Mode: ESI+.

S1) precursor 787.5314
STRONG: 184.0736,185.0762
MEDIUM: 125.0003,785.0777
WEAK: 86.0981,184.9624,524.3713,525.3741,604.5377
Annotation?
Ion formula probably C40H78NNaO10P+. The selected precursor is its M+1 isotope peak. Confidence 0.77. RT 411 s.

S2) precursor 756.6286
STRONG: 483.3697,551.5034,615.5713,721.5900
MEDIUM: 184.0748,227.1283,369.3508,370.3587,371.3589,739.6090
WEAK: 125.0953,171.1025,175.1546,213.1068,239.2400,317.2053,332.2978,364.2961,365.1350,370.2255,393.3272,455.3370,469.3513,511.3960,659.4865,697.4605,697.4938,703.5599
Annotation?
Ranked ion formulas (unconfirmed): C44H87NO6P+, score 0.32. RT 454 s.

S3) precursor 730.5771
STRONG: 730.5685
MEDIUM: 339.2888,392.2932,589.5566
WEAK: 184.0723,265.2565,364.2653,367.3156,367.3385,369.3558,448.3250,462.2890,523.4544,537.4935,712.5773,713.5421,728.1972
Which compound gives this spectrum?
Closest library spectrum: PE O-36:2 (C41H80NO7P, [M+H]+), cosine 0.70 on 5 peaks; too weak to name it. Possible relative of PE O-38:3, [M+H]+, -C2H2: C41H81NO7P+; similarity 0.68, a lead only. RT 464 s.

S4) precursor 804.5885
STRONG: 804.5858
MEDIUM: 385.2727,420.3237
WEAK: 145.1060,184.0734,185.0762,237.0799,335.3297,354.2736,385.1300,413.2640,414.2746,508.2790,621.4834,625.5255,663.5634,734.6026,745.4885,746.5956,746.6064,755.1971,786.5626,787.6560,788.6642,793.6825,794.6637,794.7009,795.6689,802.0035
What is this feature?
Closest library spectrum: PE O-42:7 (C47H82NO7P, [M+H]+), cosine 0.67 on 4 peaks; too weak to name it. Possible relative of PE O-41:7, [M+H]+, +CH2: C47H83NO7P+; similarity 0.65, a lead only. RT 465 s.

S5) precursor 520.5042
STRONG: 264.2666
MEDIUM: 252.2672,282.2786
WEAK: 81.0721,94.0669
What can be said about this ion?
Ion formula probably C34H66NO2+. A better scan would help confirm this. RT 412 s.

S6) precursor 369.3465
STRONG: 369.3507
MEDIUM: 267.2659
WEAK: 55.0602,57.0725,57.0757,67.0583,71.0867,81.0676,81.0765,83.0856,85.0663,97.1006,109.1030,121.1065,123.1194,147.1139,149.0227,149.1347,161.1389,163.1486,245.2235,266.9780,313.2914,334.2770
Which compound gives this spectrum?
Fragments with one fitting formula: 163.1486 C12H19+, 97.1006 C7H13+, 83.0856 C6H11+, 71.0867 C5H11+. RT 339 s.

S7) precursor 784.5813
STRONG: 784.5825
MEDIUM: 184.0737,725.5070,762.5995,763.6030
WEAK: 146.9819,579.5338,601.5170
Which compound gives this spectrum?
The ion is C42H84NNaO8P+. Class: Glycerophospholipids. Confidence 0.95. RT 437 s.
Peak formulas, by exact mass: 146.9819 = C2H5NaO4P+; 725.5070 = C39H75NaO8P+ loss of C3H9N; 784.5825 = C42H84NNaO8P+ precursor

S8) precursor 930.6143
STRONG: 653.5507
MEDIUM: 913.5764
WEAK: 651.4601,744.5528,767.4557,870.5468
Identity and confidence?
Ion formula probably C47H89NNaO15+. Another ion of the same compound would help confirm this. Confidence 0.84. RT 359 s.
Peak formulas, by exact mass: 653.5507 = C41H74NaO4+

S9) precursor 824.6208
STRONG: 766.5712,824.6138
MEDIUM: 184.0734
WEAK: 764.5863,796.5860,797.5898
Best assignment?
Ion formula probably C47H87NO8P+. RT 391 s.

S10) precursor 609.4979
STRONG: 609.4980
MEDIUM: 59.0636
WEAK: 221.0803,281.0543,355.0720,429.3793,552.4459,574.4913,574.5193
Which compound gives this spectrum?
Reads as siloxane background ion. Confidence 0.95. RT 453 s.

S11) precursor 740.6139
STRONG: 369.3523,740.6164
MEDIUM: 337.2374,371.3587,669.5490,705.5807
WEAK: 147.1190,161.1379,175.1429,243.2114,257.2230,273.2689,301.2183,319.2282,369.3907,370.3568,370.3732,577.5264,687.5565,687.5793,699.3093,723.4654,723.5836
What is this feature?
C47H82NO5+; most likely C47H78O5 as [M+NH4]+. No structure assigned. Confidence 0.76. RT 459 s.
Structure candidates for C47H78O5 [M+NH4]+, most likely first: CCCCCC(O)C=CC1C(O)CC(=O)C1CCCCCCC(=O)OC1CCC2(C)C(=CCC3C2CCC2(C)C(C(C)CCCC(C)C)CCC32)C1, p=0.30; none of these, p=0.70
Peak formulas, by exact mass: 301.2183 = C20H29O2+; 337.2374 = C20H33O4+; 369.3523 = C27H45+; 669.5490 = C43H73O5+ loss of C4H9N; 705.5807 = C47H77O4+ loss of H2O + NH3; 740.6164 = C47H82NO5+ precursor

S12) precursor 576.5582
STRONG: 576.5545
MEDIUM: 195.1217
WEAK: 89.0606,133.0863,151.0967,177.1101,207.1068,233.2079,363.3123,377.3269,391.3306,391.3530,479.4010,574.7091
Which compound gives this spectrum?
Ion formula probably C34H74NO5+. A better scan would help confirm this. RT 448 s.

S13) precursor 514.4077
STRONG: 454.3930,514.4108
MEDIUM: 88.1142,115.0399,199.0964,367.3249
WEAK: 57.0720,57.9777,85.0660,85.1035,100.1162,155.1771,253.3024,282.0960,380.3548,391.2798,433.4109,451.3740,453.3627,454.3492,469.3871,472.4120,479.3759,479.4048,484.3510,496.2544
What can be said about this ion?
Losses from the precursor: CH3NO to 469.3871. Fragments with one fitting formula: 115.0399 C5H7O3+. Ranked ion formulas (unconfirmed): C29H56NO6+, score 0.31. RT 334 s.

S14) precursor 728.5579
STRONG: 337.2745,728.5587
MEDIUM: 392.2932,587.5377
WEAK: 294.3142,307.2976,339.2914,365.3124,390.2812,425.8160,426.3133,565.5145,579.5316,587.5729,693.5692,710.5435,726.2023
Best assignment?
Tentatively the lipid PE O-36:3 (C41H78NO7P, [M+H]+). Confidence 0.51. RT 442 s.
Peak formulas, by exact mass: 337.2745 = C21H37O3+; 390.2812 = C27H36NO+; 392.2932 = C20H43NO4P+; 426.3133 = C24H45NO3P+; 587.5377 = C39H71O3+; 728.5587 = C41H79NO7P+ precursor

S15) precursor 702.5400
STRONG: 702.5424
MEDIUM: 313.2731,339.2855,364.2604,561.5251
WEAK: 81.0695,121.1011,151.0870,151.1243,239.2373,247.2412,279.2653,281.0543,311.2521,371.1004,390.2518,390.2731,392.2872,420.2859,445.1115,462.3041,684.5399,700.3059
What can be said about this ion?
The ion is C39H77NO7P+. Confidence 1.00. RT 431 s.
Peak formulas, by exact mass: 313.2731 = C19H37O3+; 364.2604 = C18H39NO4P+; 561.5251 = C37H69O3+; 702.5424 = C39H77NO7P+ precursor

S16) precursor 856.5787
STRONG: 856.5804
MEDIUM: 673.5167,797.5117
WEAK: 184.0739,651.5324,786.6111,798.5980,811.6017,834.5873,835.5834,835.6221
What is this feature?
Probably PC 40:6, C48H84NO8P, as [M+Na]+. A better scan would help confirm this. Confidence 0.84. RT 409 s.
Peak formulas, by exact mass: 797.5117 = C45H75NaO8P+ loss of C3H9N; 856.5804 = C48H84NNaO8P+ precursor

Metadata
Species: Rattus norvegicus
Treatment: caloric restriction 40%
Time: 52 weeks of diet
Material: plasma
Method: reversed phase LC-QTOF
Genotype: low capacity runner
Feeding state: Fed
Project: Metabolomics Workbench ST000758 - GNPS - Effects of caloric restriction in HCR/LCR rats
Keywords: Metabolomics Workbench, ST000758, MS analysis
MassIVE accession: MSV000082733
